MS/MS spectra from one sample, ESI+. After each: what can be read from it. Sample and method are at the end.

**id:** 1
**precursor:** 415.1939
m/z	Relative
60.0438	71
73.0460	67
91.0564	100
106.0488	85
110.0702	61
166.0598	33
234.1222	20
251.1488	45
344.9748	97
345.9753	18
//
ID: Low-mass fragments fit 110.0702 C5H8N3+, 106.0488 C3H8NO3+, 60.0438 C2H6NO+. tR 8.5 min.

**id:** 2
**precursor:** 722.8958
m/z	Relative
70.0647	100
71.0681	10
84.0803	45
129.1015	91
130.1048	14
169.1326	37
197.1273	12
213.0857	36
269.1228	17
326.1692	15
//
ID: Low-mass fragments fit 169.1326 C9H17N2O+, 129.1015 C6H13N2O+, 84.0803 C5H10N+, 70.0647 C4H8N+. tR 12.0 min.

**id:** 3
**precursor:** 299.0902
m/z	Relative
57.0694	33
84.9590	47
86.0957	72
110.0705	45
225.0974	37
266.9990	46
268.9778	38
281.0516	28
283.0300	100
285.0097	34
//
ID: Low-mass fragments fit 110.0705 C5H8N3+, 86.0957 C5H12N+, 57.0694 C4H9+. tR 9.2 min.

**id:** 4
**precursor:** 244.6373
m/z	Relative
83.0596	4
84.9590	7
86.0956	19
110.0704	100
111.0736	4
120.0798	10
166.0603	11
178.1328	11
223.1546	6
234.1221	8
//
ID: No annotation. tR 10.0 min.

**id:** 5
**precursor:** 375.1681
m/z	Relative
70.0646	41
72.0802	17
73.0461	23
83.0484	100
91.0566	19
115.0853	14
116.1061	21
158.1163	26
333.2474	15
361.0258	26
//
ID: Tentative formulas, best first: C15H27N4O5S+, score 0.21; C23H23N2O3+, score 0.14. Low-mass fragments fit 158.1163 C8H16NO2+, 116.1061 C6H14NO+, 115.0853 C5H11N2O+, 83.0484 C5H7O+, 72.0802 C4H10N+, 70.0646 C4H8N+. tR 11.7 min.

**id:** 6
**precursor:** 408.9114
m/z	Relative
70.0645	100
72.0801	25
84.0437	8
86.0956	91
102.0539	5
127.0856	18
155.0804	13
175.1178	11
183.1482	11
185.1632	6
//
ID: Low-mass fragments fit 155.0804 C7H11N2O2+, 127.0856 C6H11N2O+, 102.0539 C4H8NO2+, 86.0956 C5H12N+, 84.0437 C4H6NO+, 72.0801 C4H10N+, 70.0645 C4H8N+. tR 9.1 min.

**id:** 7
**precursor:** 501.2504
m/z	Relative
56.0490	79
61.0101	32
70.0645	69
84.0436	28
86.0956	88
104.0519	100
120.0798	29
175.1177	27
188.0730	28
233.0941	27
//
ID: Tentative formulas, best first: C26H37N4O4S+, score 0.21. Low-mass fragments fit 120.0798 C8H10N+, 86.0956 C5H12N+, 84.0436 C4H6NO+, 70.0645 C4H8N+, 56.0490 C3H6N+. tR 8.8 min.

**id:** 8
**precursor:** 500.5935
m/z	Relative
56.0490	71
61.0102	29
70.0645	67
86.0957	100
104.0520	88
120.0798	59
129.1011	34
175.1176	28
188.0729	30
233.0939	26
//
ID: Low-mass fragments fit 129.1011 C6H13N2O+, 120.0798 C8H10N+, 86.0957 C5H12N+, 70.0645 C4H8N+, 56.0490 C3H6N+. tR 8.8 min.

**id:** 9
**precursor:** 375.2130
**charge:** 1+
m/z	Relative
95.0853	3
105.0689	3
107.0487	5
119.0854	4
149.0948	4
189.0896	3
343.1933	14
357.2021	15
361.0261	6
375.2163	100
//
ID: Neutral losses: H2O to 357.2021. Low-mass fragments fit 149.0948 C10H13O+, 107.0487 C7H7O+, 105.0689 C8H9+, 95.0853 C7H11+. tR 12.5 min.

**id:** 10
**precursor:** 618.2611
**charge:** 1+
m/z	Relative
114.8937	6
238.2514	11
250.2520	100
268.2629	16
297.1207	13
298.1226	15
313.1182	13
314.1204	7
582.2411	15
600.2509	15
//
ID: Best ion formula, uncertain: C33H37N4O8+. The selected precursor is its M+1 isotope peak. tR 12.6 min.

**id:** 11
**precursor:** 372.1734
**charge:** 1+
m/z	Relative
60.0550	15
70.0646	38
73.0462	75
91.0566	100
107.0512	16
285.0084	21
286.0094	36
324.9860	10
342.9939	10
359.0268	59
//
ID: Probably not a sample metabolite as such: aluminium adduct ion, AlC14H33O7S+. (p = 0.86). tR 9.7 min.

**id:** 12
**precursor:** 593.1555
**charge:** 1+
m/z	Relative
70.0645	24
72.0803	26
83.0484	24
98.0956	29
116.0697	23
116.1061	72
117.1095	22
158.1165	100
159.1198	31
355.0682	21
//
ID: Low-mass fragments fit 158.1165 C8H16NO2+, 116.1061 C6H14NO+, 116.0697 C5H10NO2+, 98.0956 C6H12N+, 83.0484 C5H7O+, 72.0803 C4H10N+, 70.0645 C4H8N+. tR 11.5 min.

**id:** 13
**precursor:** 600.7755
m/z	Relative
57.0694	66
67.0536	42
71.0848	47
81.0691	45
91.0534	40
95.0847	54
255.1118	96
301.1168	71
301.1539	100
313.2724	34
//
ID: Low-mass fragments fit 95.0847 C7H11+, 91.0534 C7H7+, 81.0691 C6H9+, 71.0848 C5H11+, 67.0536 C5H7+, 57.0694 C4H9+. tR 12.3 min.

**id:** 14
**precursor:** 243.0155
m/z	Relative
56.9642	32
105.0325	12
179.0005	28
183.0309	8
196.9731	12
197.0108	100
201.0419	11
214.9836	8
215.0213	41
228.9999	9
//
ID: Neutral losses: CH2O2 to 197.0108, C2H6O to 196.9731. tR 11.3 min.

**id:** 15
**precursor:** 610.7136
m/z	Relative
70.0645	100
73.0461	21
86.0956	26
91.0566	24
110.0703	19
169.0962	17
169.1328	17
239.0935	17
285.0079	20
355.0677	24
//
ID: Low-mass fragments fit 169.1328 C9H17N2O+, 169.0962 C8H13N2O2+, 110.0703 C5H8N3+, 86.0956 C5H12N+, 70.0645 C4H8N+. tR 12.0 min.

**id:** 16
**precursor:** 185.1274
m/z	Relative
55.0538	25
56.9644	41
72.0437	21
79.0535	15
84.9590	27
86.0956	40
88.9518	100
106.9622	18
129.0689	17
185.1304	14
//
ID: Composition C9H17N2O2+; not identified further. A better scan would help confirm this. Some main peaks are unassigned, so the spectrum may be mixed. tR 9.0 min.

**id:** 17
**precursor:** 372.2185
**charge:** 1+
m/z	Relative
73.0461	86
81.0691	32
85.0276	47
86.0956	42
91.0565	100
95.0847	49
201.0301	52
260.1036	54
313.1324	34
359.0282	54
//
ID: Low-mass fragments fit 95.0847 C7H11+, 86.0956 C5H12N+, 85.0276 C4H5O2+, 81.0691 C6H9+. tR 12.3 min.

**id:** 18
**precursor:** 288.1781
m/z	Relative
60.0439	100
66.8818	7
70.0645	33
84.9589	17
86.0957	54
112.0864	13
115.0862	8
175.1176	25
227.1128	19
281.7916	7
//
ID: Low-mass fragments fit 115.0862 C5H11N2O+, 112.0864 C5H10N3+, 86.0957 C5H12N+, 70.0645 C4H8N+, 60.0439 C2H6NO+. tR 8.5 min.

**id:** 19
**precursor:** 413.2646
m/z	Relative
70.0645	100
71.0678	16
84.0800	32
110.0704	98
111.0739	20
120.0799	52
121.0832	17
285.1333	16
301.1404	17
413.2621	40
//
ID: Low-mass fragments fit 120.0799 C8H10N+, 110.0704 C5H8N3+, 84.0800 C5H10N+, 70.0645 C4H8N+. tR 12.1 min.

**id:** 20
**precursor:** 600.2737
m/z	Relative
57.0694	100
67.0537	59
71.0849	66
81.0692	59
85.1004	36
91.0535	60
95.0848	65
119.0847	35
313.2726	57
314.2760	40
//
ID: Low-mass fragments fit 119.0847 C9H11+, 95.0848 C7H11+, 91.0535 C7H7+, 85.1004 C6H13+, 81.0692 C6H9+, 71.0849 C5H11+, 67.0537 C5H7+, 57.0694 C4H9+. tR 12.3 min.

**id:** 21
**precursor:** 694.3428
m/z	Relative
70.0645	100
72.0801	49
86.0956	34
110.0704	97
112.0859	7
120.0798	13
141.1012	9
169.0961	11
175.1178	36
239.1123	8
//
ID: Low-mass fragments fit 169.0961 C8H13N2O2+, 141.1012 C7H13N2O+, 120.0798 C8H10N+, 112.0859 C5H10N3+, 110.0704 C5H8N3+, 86.0956 C5H12N+, 72.0801 C4H10N+, 70.0645 C4H8N+. tR 12.0 min.

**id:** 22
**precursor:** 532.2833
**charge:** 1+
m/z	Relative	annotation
107.9658	6
132.0518	5	C5H7N3Na+
245.1390	3
330.1488	3	C11H20N7O5+
347.1649	3	C12H23N6O6+
348.1627	52
415.2366	24
461.2460	43
526.5272	3
532.2819	100	C23H39N7NaO6+ precursor
//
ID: Ion C23H39N7NaO6+, likely [M+Na]+ of C23H39N7O6; structure open. (p = 0.70). tR 9.0 min.
Ranked candidates for C23H39N7O6 [M+Na]+: CC(C)CC(NC(=O)CNC(=O)C(CC(C)C)NC(=O)C(N)Cc1cnc[nH]1)C(=O)NC(C)C(=O)O (0.16) | none of these (0.84)

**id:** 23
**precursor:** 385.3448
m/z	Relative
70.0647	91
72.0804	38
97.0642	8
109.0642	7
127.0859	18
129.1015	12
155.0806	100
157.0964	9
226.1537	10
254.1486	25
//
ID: Low-mass fragments fit 157.0964 C7H13N2O2+, 155.0806 C7H11N2O2+, 129.1015 C6H13N2O+, 127.0859 C6H11N2O+, 109.0642 C7H9O+, 97.0642 C6H9O+, 72.0804 C4H10N+, 70.0647 C4H8N+. tR 9.0 min.

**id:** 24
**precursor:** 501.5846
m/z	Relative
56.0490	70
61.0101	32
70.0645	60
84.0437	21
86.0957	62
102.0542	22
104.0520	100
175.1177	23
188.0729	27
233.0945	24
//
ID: Low-mass fragments fit 102.0542 C4H8NO2+, 86.0957 C5H12N+, 84.0437 C4H6NO+, 70.0645 C4H8N+, 56.0490 C3H6N+. tR 8.8 min.

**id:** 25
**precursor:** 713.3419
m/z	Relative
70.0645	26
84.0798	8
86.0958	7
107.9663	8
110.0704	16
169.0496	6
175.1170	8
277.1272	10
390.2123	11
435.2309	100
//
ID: Low-mass fragments fit 169.0496 C9H5N4+, 110.0704 C5H8N3+, 86.0958 C5H12N+, 84.0798 C5H10N+, 70.0645 C4H8N+. tR 12.0 min.

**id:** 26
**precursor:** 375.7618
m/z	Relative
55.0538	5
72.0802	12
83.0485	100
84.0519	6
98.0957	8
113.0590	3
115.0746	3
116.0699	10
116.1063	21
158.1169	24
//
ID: Low-mass fragments fit 158.1169 C8H16NO2+, 116.1063 C6H14NO+, 116.0699 C5H10NO2+, 98.0957 C6H12N+, 83.0485 C5H7O+, 72.0802 C4H10N+, 55.0538 C4H7+. tR 11.4 min.

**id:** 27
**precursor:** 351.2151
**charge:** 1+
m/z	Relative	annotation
71.0848	20	C5H11+
79.0536	5	C6H7+
81.0691	6	C6H9+
93.0691	4	C7H9+
99.0796	15	C6H11O+
107.0482	12	C7H7O+
109.0640	5	C7H9O+
121.0637	7	C8H9O+
219.1007	5	C13H15O3+
351.2129	100	C20H31O5+ precursor
//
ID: Ion C20H31O5+, likely [M+H]+ of C20H30O5; structure open. (p = 0.70). tR 12.5 min.
Ranked candidates for C20H30O5 [M+H]+: 15-dehydro-prostaglandin I2, CCCCCC(=O)C=CC1C(O)CC2OC(=CCCCC(=O)O)CC21 (0.26) | CCCCCC(=O)CCC1=C(CC2OC2CCCC(=O)O)C(=O)CC1 (in silico) (0.03) | none of these (0.71)

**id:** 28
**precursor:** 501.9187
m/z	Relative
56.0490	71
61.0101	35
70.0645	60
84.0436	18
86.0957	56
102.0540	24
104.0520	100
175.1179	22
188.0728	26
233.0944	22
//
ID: Low-mass fragments fit 102.0540 C4H8NO2+, 86.0957 C5H12N+, 84.0436 C4H6NO+, 70.0645 C4H8N+, 56.0490 C3H6N+. tR 8.8 min.

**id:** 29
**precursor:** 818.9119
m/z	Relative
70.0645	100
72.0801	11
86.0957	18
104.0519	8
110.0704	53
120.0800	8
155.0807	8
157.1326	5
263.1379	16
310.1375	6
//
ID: Low-mass fragments fit 157.1326 C8H17N2O+, 155.0807 C7H11N2O2+, 120.0800 C8H10N+, 110.0704 C5H8N3+, 86.0957 C5H12N+, 72.0801 C4H10N+, 70.0645 C4H8N+. tR 12.0 min.

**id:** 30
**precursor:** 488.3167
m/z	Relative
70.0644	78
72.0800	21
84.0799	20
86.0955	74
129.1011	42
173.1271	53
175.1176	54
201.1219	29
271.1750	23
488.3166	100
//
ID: Low-mass fragments fit 173.1271 C8H17N2O2+, 129.1011 C6H13N2O+, 86.0955 C5H12N+, 84.0799 C5H10N+, 72.0800 C4H10N+, 70.0644 C4H8N+. tR 12.0 min.

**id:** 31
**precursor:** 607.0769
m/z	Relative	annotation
86.0957	25	C5H12N+
110.0704	100	C5H8N3+
159.0907	14
166.0601	48
175.1180	18	C6H15N4O2+
178.1328	11
223.1543	14
234.1226	22
251.1490	41
252.1521	9
//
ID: Best ion formula, uncertain: C24H24Cl2F3N4O5S+. (p = 0.58). tR 11.9 min.

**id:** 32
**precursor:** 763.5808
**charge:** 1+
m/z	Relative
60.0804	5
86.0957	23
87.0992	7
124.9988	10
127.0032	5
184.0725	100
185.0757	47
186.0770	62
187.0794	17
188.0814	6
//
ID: Low-mass fragments fit 86.0957 C5H12N+, 60.0804 C3H10N+. tR 12.7 min.

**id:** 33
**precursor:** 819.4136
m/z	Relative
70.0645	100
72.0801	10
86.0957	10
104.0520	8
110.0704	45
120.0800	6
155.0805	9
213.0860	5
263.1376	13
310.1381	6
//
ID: Low-mass fragments fit 155.0805 C7H11N2O2+, 120.0800 C8H10N+, 110.0704 C5H8N3+, 86.0957 C5H12N+, 72.0801 C4H10N+, 70.0645 C4H8N+. tR 12.0 min.

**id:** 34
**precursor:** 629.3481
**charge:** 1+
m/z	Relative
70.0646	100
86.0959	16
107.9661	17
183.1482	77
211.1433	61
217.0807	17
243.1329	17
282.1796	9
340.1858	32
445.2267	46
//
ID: Low-mass fragments fit 86.0959 C5H12N+, 70.0646 C4H8N+. tR 9.4 min.

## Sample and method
Source: Homo sapiens
Mass spectrometer: Orbitrap Fusion Lumos
Material: plasma (NIST RM 8231 suite)
Method: C18 HSS T3, positive mode
Group: suite 3 material A
Extract: cold ethanol protein precipitation
Title: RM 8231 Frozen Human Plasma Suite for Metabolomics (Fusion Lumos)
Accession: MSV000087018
